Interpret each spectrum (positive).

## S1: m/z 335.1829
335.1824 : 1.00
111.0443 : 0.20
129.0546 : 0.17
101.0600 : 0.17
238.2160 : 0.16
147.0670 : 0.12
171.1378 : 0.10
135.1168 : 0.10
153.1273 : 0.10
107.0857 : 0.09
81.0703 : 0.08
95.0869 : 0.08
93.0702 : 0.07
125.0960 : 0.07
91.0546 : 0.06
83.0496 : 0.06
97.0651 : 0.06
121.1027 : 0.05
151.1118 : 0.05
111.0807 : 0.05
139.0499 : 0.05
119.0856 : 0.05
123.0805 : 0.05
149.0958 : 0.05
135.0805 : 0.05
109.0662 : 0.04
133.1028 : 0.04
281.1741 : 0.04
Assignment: Small ions: 153.1273 C10H17O+, 151.1118 C10H15O+, 135.1168 C10H15+, 135.0805 C9H11O+, 129.0546 C6H9O3+, 125.0960 C8H13O+, 123.0805 C8H11O+, 119.0856 C9H11+, 111.0807 C7H11O+, 111.0443 C6H7O2+, 107.0857 C8H11+, 101.0600 C5H9O2+, 97.0651 C6H9O+, 93.0702 C7H9+, 91.0546 C7H7+, 83.0496 C5H7O+, 81.0703 C6H9+. tR 4.2 min.

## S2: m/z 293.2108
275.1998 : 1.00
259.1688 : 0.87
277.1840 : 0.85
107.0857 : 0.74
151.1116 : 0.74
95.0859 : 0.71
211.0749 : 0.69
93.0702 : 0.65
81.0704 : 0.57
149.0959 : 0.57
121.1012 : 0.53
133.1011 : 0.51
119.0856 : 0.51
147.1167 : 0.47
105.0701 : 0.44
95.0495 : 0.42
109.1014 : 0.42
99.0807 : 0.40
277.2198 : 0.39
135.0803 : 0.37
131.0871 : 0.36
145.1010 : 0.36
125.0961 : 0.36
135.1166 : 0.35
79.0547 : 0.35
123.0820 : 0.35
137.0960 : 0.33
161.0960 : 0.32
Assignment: Neutral losses: H2O to 275.1998. Small ions: 147.1167 C11H15+, 145.1010 C11H13+, 137.0960 C9H13O+, 135.1166 C10H15+, 135.0803 C9H11O+, 125.0961 C8H13O+, 121.1012 C9H13+, 119.0856 C9H11+, 109.1014 C8H13+, 107.0857 C8H11+, 105.0701 C8H9+, 99.0807 C6H11O+, 95.0859 C7H11+, 95.0495 C6H7O+, 93.0702 C7H9+, 81.0704 C6H9+, 79.0547 C6H7+. tR 4.2 min.

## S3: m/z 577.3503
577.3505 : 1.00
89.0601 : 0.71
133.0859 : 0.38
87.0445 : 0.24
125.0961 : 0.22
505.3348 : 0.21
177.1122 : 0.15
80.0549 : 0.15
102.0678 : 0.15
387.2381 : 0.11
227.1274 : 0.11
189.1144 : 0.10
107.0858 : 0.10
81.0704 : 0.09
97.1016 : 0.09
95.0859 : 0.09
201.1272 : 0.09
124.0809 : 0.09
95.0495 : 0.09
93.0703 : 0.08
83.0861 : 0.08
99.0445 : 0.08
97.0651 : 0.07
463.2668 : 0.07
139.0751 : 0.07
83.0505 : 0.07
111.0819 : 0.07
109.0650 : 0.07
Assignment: Small ions: 125.0961 C8H13O+, 109.0650 C7H9O+, 107.0858 C8H11+, 99.0445 C5H7O2+, 97.1016 C7H13+, 97.0651 C6H9O+, 95.0859 C7H11+, 95.0495 C6H7O+, 93.0703 C7H9+, 89.0601 C4H9O2+, 87.0445 C4H7O2+, 83.0861 C6H11+, 81.0704 C6H9+. tR 4.3 min.

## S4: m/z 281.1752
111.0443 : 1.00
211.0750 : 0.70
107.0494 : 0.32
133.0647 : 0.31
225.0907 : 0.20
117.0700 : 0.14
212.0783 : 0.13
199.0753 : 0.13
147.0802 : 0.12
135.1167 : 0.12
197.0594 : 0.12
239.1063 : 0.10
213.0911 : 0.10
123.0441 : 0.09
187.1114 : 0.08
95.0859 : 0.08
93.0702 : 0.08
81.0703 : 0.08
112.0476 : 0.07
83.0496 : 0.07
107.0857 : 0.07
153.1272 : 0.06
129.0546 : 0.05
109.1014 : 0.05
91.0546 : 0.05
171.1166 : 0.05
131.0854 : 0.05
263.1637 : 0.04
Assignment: C16H25O4+; most likely C16H24O4 as [M+H]+. No structure assigned. Confidence 0.75. tR 4.3 min.
Fragment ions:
263.1637 C16H23O3+ (H2O lost)
187.1114 C13H15O+ (C3H10O3 lost)
171.1166 C13H15+
153.1272 C10H17O+
147.0802 C10H11O+
135.1167 C10H15+
133.0647 C9H9O+
131.0854 C10H11+
129.0546 C6H9O3+
123.0441 C7H7O2+
117.0700 C9H9+
111.0443 C6H7O2+
109.1014 C8H13+
107.0857 C8H11+
107.0494 C7H7O+
95.0859 C7H11+
93.0702 C7H9+
91.0546 C7H7+
83.0496 C5H7O+
81.0703 C6H9+
Possible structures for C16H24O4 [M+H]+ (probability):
CC1CCCC=CC2CC(O)CC2C(O)C=CC(=O)O1: 0.14
10-(4-hydroxyphenoxy)decanoic acid, O=C(O)CCCCCCCCCOc1ccc(O)cc1: 0.04
none of these: 0.82

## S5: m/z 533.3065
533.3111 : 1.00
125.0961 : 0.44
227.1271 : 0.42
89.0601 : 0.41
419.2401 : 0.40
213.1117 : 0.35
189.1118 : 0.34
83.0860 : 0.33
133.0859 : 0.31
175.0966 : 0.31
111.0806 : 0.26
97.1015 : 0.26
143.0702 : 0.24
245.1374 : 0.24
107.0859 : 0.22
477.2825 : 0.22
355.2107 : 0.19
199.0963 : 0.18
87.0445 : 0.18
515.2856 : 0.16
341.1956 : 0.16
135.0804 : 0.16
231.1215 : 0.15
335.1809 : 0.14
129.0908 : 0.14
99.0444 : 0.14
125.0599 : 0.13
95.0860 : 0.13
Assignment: Ranked ion formulas (unconfirmed): C25H45N2O10+ 0.42. Small ions: 143.0702 C7H11O3+, 135.0804 C9H11O+, 125.0961 C8H13O+, 125.0599 C7H9O2+, 111.0806 C7H11O+, 107.0859 C8H11+, 99.0444 C5H7O2+, 97.1015 C7H13+, 95.0860 C7H11+, 89.0601 C4H9O2+, 87.0445 C4H7O2+, 83.0860 C6H11+. tR 4.3 min.

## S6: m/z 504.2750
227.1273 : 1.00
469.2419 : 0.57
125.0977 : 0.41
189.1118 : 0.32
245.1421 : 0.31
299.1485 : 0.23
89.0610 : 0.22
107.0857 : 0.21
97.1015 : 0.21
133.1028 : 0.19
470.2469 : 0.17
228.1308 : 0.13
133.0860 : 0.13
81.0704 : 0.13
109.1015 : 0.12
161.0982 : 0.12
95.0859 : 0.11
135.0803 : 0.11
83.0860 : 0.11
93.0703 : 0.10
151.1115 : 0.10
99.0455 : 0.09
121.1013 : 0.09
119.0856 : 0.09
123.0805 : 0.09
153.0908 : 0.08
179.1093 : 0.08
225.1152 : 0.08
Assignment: Small ions: 135.0803 C9H11O+, 123.0805 C8H11O+, 121.1013 C9H13+, 119.0856 C9H11+, 109.1015 C8H13+, 107.0857 C8H11+, 97.1015 C7H13+, 95.0859 C7H11+, 93.0703 C7H9+, 83.0860 C6H11+, 81.0704 C6H9+. tR 4.3 min.

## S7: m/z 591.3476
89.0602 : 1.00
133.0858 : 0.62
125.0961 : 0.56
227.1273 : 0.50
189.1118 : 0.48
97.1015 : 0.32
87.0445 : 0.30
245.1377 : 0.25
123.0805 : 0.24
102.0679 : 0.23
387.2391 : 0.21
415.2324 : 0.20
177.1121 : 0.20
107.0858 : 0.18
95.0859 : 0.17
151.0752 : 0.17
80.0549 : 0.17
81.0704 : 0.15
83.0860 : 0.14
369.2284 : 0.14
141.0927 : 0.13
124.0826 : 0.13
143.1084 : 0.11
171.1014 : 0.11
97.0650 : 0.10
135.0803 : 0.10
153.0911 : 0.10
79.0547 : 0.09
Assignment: Ion formula probably C28H51N2O11+. This ion alone may not settle the call. Confidence 0.77. tR 4.3 min.
Fragment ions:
415.2324 C21H35O8+
387.2391 C20H35O7+
369.2284 C20H33O6+
245.1377 C12H21O5+
227.1273 C12H19O4+
189.1118 C9H17O4+
177.1121 C8H17O4+
171.1014 C9H15O3+
153.0911 C9H13O2+
151.0752 C9H11O2+
135.0803 C9H11O+
125.0961 C8H13O+
123.0805 C8H11O+
107.0858 C8H11+
97.1015 C7H13+
97.0650 C6H9O+
95.0859 C7H11+
89.0602 C4H9O2+
87.0445 C4H7O2+
83.0860 C6H11+
81.0704 C6H9+
79.0547 C6H7+

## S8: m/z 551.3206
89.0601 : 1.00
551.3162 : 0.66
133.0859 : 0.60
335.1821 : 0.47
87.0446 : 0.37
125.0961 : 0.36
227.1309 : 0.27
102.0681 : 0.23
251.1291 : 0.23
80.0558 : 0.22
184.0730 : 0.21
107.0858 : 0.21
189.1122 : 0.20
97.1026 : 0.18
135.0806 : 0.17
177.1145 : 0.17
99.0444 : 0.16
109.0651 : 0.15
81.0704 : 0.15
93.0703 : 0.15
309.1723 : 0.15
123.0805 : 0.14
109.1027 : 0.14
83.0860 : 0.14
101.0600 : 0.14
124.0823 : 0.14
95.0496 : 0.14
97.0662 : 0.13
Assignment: Small ions: 135.0806 C9H11O+, 125.0961 C8H13O+, 123.0805 C8H11O+, 109.0651 C7H9O+, 107.0858 C8H11+, 101.0600 C5H9O2+, 99.0444 C5H7O2+, 95.0496 C6H7O+, 93.0703 C7H9+, 89.0601 C4H9O2+, 87.0446 C4H7O2+, 83.0860 C6H11+, 81.0704 C6H9+. tR 4.3 min.

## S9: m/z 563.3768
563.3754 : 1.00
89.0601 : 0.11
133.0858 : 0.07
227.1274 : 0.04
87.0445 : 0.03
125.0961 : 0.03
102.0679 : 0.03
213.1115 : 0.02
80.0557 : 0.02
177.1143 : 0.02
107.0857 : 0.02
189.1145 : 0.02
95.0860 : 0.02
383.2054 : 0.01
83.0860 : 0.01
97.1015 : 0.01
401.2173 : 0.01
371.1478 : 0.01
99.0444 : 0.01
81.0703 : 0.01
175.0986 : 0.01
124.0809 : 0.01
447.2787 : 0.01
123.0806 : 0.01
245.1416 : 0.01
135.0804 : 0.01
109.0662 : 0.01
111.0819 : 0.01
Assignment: C27H56NaO10+; most likely C27H56O10 as [M+Na]+. No structure assigned. This ion alone may not settle the call. Confidence 0.76. tR 4.3 min.
Fragment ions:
563.3754 C27H56NaO10+ precursor
227.1274 C12H19O4+
213.1115 C11H17O4+
135.0804 C9H11O+
125.0961 C8H13O+
123.0806 C8H11O+
107.0857 C8H11+
99.0444 C5H7O2+
97.1015 C7H13+
95.0860 C7H11+
89.0601 C4H9O2+
87.0445 C4H7O2+
83.0860 C6H11+
81.0703 C6H9+

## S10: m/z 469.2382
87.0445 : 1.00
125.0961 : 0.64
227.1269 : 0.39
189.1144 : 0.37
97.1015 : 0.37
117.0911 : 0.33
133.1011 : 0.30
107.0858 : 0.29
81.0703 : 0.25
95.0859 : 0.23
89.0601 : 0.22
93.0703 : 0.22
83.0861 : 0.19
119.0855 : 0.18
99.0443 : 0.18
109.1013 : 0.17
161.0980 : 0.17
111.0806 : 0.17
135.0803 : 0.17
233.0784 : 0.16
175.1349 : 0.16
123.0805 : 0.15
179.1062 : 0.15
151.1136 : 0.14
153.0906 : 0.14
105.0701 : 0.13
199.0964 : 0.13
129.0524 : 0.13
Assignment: Ion formula probably C22H38NaO9+. tR 4.3 min.
Fragment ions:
233.0784 C11H14NaO4+
199.0964 C10H15O4+
179.1062 C11H15O2+
153.0906 C9H13O2+
135.0803 C9H11O+
129.0524 C4H10NaO3+
125.0961 C8H13O+
123.0805 C8H11O+
119.0855 C9H11+
117.0911 C6H13O2+
111.0806 C7H11O+
109.1013 C8H13+
107.0858 C8H11+
105.0701 C8H9+
99.0443 C5H7O2+
97.1015 C7H13+
95.0859 C7H11+
93.0703 C7H9+
89.0601 C4H9O2+
87.0445 C4H7O2+
83.0861 C6H11+
81.0703 C6H9+

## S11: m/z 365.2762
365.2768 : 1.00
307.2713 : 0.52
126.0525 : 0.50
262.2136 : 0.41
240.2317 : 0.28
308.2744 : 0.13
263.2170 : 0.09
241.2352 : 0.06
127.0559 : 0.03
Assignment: [M+Na]+ of C19H38N2O3; probably Lauramidopropyl betaine, CCCCCCCCCCCC(=O)NCCC[N+](C)(C)CC(=O)[O-] or a near isomer. Confidence 0.85. tR 4.3 min.
Fragment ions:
365.2768 C19H38N2NaO3+ precursor
307.2713 C17H36N2NaO+ (C2H2O2 lost)
262.2136 C15H29NNaO+
240.2317 C15H30NO+
126.0525 C4H9NNaO2+
Possible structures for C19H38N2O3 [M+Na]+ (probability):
Lauramidopropyl betaine, CCCCCCCCCCCC(=O)NCCC[N+](C)(C)CC(=O)[O-]: 0.85
none of these: 0.15

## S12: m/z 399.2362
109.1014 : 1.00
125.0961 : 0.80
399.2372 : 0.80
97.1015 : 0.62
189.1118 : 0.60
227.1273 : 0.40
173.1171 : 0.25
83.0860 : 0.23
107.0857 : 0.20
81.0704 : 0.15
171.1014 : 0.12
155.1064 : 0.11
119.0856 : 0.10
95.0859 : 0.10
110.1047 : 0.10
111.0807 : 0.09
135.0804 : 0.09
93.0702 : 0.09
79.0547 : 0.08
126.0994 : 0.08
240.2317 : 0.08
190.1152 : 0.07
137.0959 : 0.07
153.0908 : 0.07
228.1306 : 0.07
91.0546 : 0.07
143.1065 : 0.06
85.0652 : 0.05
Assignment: C21H35O7+; most likely C21H34O7 as [M+H]+. No structure assigned. Confidence 0.73. tR 4.3 min.
Fragment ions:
399.2372 C21H35O7+ precursor
227.1273 C12H19O4+
189.1118 C9H17O4+
173.1171 C9H17O3+
171.1014 C9H15O3+
155.1064 C9H15O2+
153.0908 C9H13O2+
143.1065 C8H15O2+
137.0959 C9H13O+
135.0804 C9H11O+
125.0961 C8H13O+
119.0856 C9H11+
111.0807 C7H11O+
109.1014 C8H13+
107.0857 C8H11+
97.1015 C7H13+
95.0859 C7H11+
93.0702 C7H9+
91.0546 C7H7+
85.0652 C5H9O+
83.0860 C6H11+
81.0704 C6H9+
79.0547 C6H7+

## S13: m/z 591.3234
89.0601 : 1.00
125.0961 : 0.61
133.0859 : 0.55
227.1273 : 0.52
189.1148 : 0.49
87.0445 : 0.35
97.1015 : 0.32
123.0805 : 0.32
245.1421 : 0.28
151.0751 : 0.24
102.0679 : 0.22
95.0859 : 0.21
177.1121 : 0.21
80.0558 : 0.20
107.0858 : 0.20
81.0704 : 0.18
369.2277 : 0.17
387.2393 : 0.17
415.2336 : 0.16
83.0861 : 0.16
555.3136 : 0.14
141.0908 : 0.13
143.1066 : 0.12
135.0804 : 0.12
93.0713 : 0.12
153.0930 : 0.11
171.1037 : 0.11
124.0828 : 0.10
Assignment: Small ions: 143.1066 C8H15O2+, 135.0804 C9H11O+, 125.0961 C8H13O+, 123.0805 C8H11O+, 107.0858 C8H11+, 97.1015 C7H13+, 95.0859 C7H11+, 89.0601 C4H9O2+, 87.0445 C4H7O2+, 83.0861 C6H11+, 81.0704 C6H9+. tR 4.3 min.

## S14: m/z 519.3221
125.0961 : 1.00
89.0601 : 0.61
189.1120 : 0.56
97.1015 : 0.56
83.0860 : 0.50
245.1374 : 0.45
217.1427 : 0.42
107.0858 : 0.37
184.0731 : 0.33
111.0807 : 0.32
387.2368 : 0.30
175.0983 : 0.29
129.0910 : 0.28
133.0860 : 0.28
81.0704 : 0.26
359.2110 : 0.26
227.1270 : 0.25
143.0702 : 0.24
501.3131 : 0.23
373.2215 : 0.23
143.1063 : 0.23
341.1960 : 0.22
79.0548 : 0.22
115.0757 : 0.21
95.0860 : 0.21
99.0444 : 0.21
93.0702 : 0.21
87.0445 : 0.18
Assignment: Neutral losses: H2O to 501.3131. Small ions: 143.0702 C7H11O3+, 129.0910 C7H13O2+, 125.0961 C8H13O+, 115.0757 C6H11O2+, 111.0807 C7H11O+, 107.0858 C8H11+, 99.0444 C5H7O2+, 97.1015 C7H13+, 95.0860 C7H11+, 93.0702 C7H9+, 89.0601 C4H9O2+, 87.0445 C4H7O2+, 83.0860 C6H11+, 81.0704 C6H9+, 79.0548 C6H7+. tR 4.3 min.

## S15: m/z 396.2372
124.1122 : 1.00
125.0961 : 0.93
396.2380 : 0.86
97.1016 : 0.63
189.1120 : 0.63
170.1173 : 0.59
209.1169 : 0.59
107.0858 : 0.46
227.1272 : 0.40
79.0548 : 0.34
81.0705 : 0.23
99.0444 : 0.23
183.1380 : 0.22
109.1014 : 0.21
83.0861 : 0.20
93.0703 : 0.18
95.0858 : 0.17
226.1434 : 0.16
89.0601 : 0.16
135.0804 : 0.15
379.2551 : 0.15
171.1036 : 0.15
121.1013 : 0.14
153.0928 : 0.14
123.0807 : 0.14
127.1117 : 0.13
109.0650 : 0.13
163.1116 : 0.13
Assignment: Ion formula probably C21H34NO6+. Confidence 0.65. tR 4.3 min.
Fragment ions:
396.2380 C21H34NO6+ precursor
227.1272 C12H19O4+
226.1434 C12H20NO3+
209.1169 C12H17O3+
189.1120 C9H17O4+
183.1380 C11H19O2+
171.1036 C12H13N+•
170.1173 C9H16NO2+
163.1116 C11H15O+
135.0804 C9H11O+
127.1117 C8H15O+
125.0961 C8H13O+
124.1122 C8H14N+
123.0807 C8H11O+
121.1013 C9H13+
109.1014 C8H13+
109.0650 C7H9O+
107.0858 C8H11+
99.0444 C5H7O2+
97.1016 C7H13+
95.0858 C7H11+
93.0703 C7H9+
83.0861 C6H11+
81.0705 C6H9+
79.0548 C6H7+

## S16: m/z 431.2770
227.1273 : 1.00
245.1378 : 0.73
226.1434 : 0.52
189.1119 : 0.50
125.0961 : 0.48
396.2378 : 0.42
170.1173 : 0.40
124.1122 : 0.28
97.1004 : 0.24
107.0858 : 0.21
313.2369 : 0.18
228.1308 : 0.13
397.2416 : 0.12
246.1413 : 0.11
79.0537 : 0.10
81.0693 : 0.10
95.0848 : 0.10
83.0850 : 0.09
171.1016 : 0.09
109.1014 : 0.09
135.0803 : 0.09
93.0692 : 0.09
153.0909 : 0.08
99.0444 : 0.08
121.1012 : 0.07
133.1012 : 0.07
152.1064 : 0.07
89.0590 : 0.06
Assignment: C21H39N2O7+; most likely C21H35NO7 as [M+NH4]+. No structure assigned. Confidence 0.76. tR 4.3 min.
Fragment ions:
396.2378 C21H34NO6+ (H2O + NH3 lost)
313.2369 C18H33O4+
245.1378 C12H21O5+
227.1273 C12H19O4+
226.1434 C12H20NO3+
189.1119 C9H17O4+
171.1016 C9H15O3+
170.1173 C9H16NO2+
153.0909 C9H13O2+
152.1064 C9H14NO+
135.0803 C9H11O+
125.0961 C8H13O+
124.1122 C8H14N+
121.1012 C9H13+
109.1014 C8H13+
107.0858 C8H11+
99.0444 C5H7O2+
97.1004 C7H13+
95.0848 C7H11+
93.0692 C7H9+
89.0590 C4H9O2+
83.0850 C6H11+
81.0693 C6H9+
79.0537 C6H7+

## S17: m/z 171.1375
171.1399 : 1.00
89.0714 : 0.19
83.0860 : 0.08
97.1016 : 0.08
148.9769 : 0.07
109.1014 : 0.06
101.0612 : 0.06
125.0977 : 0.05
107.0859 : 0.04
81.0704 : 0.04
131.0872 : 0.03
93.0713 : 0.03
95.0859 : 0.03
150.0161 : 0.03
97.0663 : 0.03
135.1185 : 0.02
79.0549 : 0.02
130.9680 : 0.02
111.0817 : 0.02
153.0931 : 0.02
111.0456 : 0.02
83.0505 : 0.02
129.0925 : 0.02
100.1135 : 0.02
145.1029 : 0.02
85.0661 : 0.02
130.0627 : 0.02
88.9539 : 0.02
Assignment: Small ions: 109.1014 C8H13+, 97.1016 C7H13+, 95.0859 C7H11+, 83.0860 C6H11+, 81.0704 C6H9+. tR 4.3 min.

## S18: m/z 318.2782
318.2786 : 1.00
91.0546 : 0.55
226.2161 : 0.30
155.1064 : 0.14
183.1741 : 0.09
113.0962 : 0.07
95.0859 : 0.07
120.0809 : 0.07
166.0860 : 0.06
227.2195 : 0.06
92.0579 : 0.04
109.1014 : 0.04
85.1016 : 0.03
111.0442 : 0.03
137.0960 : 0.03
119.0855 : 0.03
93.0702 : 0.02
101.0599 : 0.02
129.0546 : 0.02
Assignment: C21H36NO+; most likely C21H36NO as [M]+. No structure assigned. Confidence 0.87. tR 4.3 min.
Fragment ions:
318.2786 C21H36NO+ precursor
226.2161 C14H28NO+ (C7H8 lost)
183.1741 C12H23O+
137.0960 C9H13O+
120.0809 C8H10N+
119.0855 C9H11+
113.0962 C7H13O+
109.1014 C8H13+
95.0859 C7H11+
93.0702 C7H9+
91.0546 C7H7+
85.1016 C6H13+
Possible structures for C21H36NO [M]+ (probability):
CC(=O)CCCCCCCCCC[N+](C)(C)Cc1ccccc1 (in silico): 0.10
none of these: 0.90

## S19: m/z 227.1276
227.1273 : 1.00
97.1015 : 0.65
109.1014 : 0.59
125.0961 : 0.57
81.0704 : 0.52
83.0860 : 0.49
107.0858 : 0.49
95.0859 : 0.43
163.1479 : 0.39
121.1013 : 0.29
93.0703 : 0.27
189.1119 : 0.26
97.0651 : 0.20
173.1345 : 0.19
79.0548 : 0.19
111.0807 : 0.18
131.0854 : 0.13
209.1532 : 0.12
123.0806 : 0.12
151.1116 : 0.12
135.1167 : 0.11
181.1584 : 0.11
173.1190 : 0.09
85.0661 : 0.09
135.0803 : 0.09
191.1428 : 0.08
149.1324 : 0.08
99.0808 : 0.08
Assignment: C12H19O4+; most likely C12H18O4 as [M+H]+. No structure assigned. Confidence 0.80. tR 4.3 min.
Fragment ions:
227.1273 C12H19O4+ precursor
189.1119 C9H17O4+ (C3H2 lost)
151.1116 C10H15O+ (C2H4O3 lost)
149.1324 C11H17+ (CH2O4 lost)
135.1167 C10H15+ (C2H4O4 lost)
135.0803 C9H11O+ (C3H8O3 lost)
131.0854 C10H11+ (C2H8O4 lost)
125.0961 C8H13O+
123.0806 C8H11O+
121.1013 C9H13+
111.0807 C7H11O+
109.1014 C8H13+
107.0858 C8H11+
99.0808 C6H11O+
97.1015 C7H13+
97.0651 C6H9O+
95.0859 C7H11+
93.0703 C7H9+
83.0860 C6H11+
81.0704 C6H9+
79.0548 C6H7+
Possible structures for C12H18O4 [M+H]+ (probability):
C#CCOC(=O)CCCCCCCC(=O)O (in silico): 0.09
bis(prop-2-enyl) hexanedioate, C=CCOC(=O)CCCCC(=O)OCC=C: 0.07
none of these: 0.84

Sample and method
Listed for the study as a whole: Homo sapiens, environmental samples
Instrument: Orbitrap (Q-Exactive)
Preparation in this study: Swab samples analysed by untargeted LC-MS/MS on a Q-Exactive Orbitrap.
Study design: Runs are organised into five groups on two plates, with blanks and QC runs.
Material: swab
Accession: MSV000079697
